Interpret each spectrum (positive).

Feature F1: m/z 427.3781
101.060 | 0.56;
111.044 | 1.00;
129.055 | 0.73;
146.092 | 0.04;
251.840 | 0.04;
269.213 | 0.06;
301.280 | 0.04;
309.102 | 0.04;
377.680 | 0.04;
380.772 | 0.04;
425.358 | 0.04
Likely formula C26H50O4 ([M+H]+, ion C26H51O4+). Class: Fatty Acyls. Observed at 0.7 min.
Structure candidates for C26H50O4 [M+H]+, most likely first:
  bis(8-methylnonyl) hexanedioate, CC(C)CCCCCCCOC(=O)CCCCC(=O)OCCCCCCCC(C)C 0.21
  didecyl hexanedioate, CCCCCCCCCCOC(=O)CCCCC(=O)OCCCCCCCCCC 0.08
  bis(5-methyl-2-propan-2-ylhexyl) hexanedioate, CC(C)CCC(COC(=O)CCCCC(=O)OCC(CCC(C)C)C(C)C)C(C)C 0.03
  something else 0.68
Assigned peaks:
  101.060 C5H9O2+
  111.044 C6H7O2+
  129.055 C6H9O3+
  269.213 C16H29O3+

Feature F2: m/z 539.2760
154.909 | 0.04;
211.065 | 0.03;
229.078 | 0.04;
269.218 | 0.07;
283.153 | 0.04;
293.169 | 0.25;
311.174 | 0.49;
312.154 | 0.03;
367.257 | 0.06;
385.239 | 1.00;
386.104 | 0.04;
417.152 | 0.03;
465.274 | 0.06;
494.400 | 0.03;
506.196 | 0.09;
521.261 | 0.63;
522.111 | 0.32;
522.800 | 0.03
Tentative composition C28H44O8P+. This ion alone may not settle the call. Observed at 3.1 min.

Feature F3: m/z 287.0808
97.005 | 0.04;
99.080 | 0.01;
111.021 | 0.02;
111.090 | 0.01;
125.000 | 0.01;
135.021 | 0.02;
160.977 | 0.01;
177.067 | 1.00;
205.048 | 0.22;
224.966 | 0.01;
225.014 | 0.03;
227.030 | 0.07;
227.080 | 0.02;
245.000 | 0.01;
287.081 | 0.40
Ranked ion formulas (unconfirmed): C9H21O6P2+, score 0.23. Observed at 0.7 min.

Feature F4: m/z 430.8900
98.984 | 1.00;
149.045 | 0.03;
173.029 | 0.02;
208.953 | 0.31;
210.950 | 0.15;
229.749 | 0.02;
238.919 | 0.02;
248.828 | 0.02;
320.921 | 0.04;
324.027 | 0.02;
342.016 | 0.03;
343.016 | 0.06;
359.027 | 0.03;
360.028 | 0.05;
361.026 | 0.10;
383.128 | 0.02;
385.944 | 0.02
Reads as inorganic or metal-containing ion. Observed at 2.1 min.

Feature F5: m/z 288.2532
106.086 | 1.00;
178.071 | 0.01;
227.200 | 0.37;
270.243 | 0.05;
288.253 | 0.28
Likely Lauryl diethanolamide, CCCCCCCCCCCC(=O)N(CCO)CCO or a close isomer (C16H33NO3, [M+H]+). Class: Fatty Acyls. Observed at 3.2 min.
Structure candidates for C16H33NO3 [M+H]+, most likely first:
  Lauryl diethanolamide, CCCCCCCCCCCC(=O)N(CCO)CCO 0.43
  something else 0.57
Assigned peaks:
  106.086 C4H12NO2+
  227.200 C14H27O2+ loss of C2H7NO
  270.243 C16H32NO2+ loss of H2O
  288.253 C16H34NO3+ (precursor)

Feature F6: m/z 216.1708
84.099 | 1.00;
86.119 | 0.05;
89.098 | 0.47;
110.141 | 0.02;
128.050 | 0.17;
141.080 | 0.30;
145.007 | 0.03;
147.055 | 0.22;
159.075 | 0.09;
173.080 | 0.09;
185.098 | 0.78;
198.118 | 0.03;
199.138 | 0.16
Composition C10H22N3O2+; not identified further. A better scan would help confirm this. Much of the strong signal is not assigned to this ion. Observed at 3.7 min.

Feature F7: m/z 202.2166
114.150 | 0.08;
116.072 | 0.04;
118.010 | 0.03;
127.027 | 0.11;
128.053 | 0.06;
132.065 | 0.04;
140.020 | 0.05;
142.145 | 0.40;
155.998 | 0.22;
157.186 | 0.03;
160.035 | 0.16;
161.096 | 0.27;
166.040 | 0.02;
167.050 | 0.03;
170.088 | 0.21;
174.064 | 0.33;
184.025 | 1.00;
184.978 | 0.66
Tentative composition C12H28NO+. Much of the strong signal is not assigned to this ion. Observed at 2.7 min.

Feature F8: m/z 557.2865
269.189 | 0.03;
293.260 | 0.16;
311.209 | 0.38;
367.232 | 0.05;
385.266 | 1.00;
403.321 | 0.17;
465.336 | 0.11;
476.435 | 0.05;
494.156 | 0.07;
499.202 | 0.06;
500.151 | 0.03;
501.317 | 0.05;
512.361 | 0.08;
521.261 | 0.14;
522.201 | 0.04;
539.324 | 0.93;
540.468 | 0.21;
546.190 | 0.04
Tentatively the lipid LPG 22:6 (C28H45O9P, [M+H]+). Observed at 3.0 min.

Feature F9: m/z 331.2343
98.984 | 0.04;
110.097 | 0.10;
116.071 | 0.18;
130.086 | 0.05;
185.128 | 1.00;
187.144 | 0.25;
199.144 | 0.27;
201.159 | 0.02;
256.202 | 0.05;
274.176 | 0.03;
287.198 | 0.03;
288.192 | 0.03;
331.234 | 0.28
Low-mass fragments fit 116.071 C5H10NO2+, 110.097 C7H12N+. Ranked ion formulas (unconfirmed): C15H31N4O4+, score 0.46. Observed at 3.7 min.

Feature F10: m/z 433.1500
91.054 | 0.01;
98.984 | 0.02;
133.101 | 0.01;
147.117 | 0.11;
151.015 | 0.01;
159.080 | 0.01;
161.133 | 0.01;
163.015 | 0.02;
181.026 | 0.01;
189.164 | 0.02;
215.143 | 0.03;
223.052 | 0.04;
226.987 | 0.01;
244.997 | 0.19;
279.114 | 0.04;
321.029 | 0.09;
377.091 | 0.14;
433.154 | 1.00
Low-mass fragments fit 161.133 C12H17+, 147.117 C11H15+. Observed at 2.9 min.

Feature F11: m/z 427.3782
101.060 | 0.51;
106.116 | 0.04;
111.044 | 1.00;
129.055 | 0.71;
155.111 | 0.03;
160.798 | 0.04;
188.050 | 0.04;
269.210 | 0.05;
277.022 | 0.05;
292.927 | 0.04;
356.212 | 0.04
Likely formula C26H50O4 ([M+H]+, ion C26H51O4+). Class: Fatty Acyls. Observed at 4.2 min.
Structure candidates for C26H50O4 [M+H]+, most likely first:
  bis(8-methylnonyl) hexanedioate, CC(C)CCCCCCCOC(=O)CCCCC(=O)OCCCCCCCC(C)C 0.21
  didecyl hexanedioate, CCCCCCCCCCOC(=O)CCCCC(=O)OCCCCCCCCCC 0.08
  bis(5-methyl-2-propan-2-ylhexyl) hexanedioate, CC(C)CCC(COC(=O)CCCCC(=O)OCC(CCC(C)C)C(C)C)C(C)C 0.03
  something else 0.68
Assigned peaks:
  101.060 C5H9O2+
  111.044 C6H7O2+
  129.055 C6H9O3+
  269.210 C16H29O3+

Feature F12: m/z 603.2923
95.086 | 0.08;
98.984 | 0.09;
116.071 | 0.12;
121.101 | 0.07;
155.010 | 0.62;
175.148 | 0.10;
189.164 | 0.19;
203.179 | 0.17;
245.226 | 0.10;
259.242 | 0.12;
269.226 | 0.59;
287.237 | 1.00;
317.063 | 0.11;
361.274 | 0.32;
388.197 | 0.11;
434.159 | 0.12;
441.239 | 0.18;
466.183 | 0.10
Tentative composition C29H48O11P+. Observed at 2.9 min.
Assigned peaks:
  95.086 C7H11+
  98.984 H4O4P+
  121.101 C9H13+
  155.010 C3H8O5P+
  175.148 C13H19+
  189.164 C14H21+
  203.179 C15H23+
  245.226 C18H29+
  259.242 C19H31+
  269.226 C20H29+
  287.237 C20H31O+
  317.063 C9H18O10P+
  361.274 C23H37O3+
  441.239 C23H38O6P+

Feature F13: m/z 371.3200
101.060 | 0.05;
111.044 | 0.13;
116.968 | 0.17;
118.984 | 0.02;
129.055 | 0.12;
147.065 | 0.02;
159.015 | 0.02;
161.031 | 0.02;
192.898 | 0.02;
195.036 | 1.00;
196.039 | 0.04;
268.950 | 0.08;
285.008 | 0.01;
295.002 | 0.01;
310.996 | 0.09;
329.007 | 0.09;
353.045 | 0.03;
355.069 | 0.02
Low-mass fragments fit 129.055 C6H9O3+, 111.044 C6H7O2+. Observed at 2.3 min.

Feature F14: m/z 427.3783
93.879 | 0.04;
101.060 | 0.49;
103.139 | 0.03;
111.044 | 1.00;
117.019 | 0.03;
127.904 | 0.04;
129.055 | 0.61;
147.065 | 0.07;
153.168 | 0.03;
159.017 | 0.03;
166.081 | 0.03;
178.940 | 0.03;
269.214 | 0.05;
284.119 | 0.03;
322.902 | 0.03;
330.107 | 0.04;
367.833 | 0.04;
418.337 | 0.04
Likely formula C26H50O4 ([M+H]+, ion C26H51O4+). Class: Fatty Acyls. Observed at 1.8 min.
Structure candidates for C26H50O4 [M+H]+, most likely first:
  bis(8-methylnonyl) hexanedioate, CC(C)CCCCCCCOC(=O)CCCCC(=O)OCCCCCCCC(C)C 0.21
  didecyl hexanedioate, CCCCCCCCCCOC(=O)CCCCC(=O)OCCCCCCCCCC 0.08
  bis(5-methyl-2-propan-2-ylhexyl) hexanedioate, CC(C)CCC(COC(=O)CCCCC(=O)OCC(CCC(C)C)C(C)C)C(C)C 0.03
  something else 0.68
Assigned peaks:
  101.060 C5H9O2+
  111.044 C6H7O2+
  129.055 C6H9O3+
  147.065 C6H11O4+

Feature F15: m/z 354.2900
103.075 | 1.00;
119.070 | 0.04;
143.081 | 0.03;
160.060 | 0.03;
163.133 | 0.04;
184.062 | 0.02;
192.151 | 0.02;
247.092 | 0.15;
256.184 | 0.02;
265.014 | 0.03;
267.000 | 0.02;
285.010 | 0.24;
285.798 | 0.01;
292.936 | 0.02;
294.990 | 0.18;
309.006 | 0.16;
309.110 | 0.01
Reads as siloxane background ion. Observed at 2.6 min.

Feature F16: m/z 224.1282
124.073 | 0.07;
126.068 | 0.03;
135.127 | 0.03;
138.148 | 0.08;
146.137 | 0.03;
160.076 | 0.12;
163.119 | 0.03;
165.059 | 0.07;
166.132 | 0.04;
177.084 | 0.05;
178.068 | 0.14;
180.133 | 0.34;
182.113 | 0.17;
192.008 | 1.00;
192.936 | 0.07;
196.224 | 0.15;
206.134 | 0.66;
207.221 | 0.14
Composition C12H18NO3+; not identified further. A better scan would help confirm this. Much of the strong signal is not assigned to this ion. Observed at 2.7 min.

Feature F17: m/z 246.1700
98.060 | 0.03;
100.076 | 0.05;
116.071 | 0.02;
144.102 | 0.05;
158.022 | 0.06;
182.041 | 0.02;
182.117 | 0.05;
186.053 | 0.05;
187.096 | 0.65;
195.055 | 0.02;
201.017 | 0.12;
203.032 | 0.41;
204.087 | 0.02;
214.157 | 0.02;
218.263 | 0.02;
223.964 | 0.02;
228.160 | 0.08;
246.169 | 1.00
Precursor loses H2O to 228.160, C3H9N to 187.096. Low-mass fragments fit 100.076 C5H10NO+. Observed at 3.9 min.

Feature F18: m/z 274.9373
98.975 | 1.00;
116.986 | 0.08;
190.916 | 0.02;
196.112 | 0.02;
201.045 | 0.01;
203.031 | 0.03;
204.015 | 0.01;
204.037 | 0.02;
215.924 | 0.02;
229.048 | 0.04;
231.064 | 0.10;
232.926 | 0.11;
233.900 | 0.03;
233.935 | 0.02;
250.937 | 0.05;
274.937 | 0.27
Reads as inorganic or metal-containing ion. Observed at 3.6 min.

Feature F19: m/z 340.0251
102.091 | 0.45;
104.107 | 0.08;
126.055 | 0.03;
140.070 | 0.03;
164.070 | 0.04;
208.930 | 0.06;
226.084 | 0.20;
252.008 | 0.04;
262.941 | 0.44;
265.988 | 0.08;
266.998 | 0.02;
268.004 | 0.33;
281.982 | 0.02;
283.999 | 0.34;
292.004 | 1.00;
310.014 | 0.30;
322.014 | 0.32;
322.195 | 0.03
Precursor loses H2O to 322.014, CH2O to 310.014. Low-mass fragments fit 104.107 C5H14NO+, 102.091 C5H12NO+. Observed at 2.7 min.

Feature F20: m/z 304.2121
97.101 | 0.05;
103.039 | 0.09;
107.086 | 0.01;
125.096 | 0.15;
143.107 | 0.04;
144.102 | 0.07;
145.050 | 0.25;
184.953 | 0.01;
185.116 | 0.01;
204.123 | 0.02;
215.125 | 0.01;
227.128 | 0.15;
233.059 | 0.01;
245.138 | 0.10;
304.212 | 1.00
Tentatively the lipid CAR 8:0;O (C15H29NO5, [M+H]+). Observed at 3.8 min.
Assigned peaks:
  97.101 C7H13+
  103.039 C4H7O3+
  125.096 C8H13O+
  143.107 C8H15O2+
  144.102 C7H14NO2+
  145.050 C6H9O4+
  204.123 C9H18NO4+
  227.128 C12H19O4+ loss of C3H11NO
  245.138 C12H21O5+ loss of C3H9N
  304.212 C15H30NO5+ (precursor)

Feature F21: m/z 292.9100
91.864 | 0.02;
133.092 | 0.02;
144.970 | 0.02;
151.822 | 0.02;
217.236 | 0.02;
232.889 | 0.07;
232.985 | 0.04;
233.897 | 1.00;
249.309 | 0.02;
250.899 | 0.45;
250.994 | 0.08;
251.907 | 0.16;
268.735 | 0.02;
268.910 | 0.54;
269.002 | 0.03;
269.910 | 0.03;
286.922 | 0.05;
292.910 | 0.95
Reads as inorganic or metal-containing ion. Observed at 3.6 min.

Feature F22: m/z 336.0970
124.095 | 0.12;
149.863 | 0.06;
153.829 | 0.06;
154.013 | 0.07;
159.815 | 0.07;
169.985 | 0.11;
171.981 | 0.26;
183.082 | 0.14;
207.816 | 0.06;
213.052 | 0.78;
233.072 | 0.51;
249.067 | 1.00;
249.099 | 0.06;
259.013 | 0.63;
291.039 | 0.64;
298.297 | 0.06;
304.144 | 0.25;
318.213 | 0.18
Precursor loses C2H7N to 291.039. Low-mass fragments fit 154.013 C6H4NO4+. Observed at 3.3 min.

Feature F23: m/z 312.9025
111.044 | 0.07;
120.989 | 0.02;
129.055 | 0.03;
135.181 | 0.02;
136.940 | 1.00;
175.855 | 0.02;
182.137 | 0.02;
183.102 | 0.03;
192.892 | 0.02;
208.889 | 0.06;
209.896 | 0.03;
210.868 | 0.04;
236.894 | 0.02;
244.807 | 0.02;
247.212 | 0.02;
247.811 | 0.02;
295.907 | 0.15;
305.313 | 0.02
Reads as inorganic or metal-containing ion. Observed at 3.5 min.

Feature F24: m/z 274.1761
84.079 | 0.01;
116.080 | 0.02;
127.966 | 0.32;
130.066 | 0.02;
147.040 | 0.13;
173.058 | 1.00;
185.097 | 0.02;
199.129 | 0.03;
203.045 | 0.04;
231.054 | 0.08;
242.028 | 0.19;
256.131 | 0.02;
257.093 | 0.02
Tentative composition C12H24N3O4+. A better scan would help confirm this. Much of the strong signal is not assigned to this ion. Observed at 4.0 min.

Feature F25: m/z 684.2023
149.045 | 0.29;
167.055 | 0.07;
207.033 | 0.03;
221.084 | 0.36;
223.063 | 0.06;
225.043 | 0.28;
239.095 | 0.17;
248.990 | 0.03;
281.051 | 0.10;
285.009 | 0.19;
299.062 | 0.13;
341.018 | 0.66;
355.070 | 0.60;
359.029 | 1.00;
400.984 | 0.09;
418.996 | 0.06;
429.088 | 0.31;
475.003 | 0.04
Reads as siloxane background ion. Observed at 0.6 min.

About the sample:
Organism or sample type: Mus musculus
Mass spectrometer: LTQ Orbitrap Velos
Sample metadata: material: lung; method: lipidomics LC-MS/MS positive mode, LTQ Orbitrap Velos; time: 7 days
Data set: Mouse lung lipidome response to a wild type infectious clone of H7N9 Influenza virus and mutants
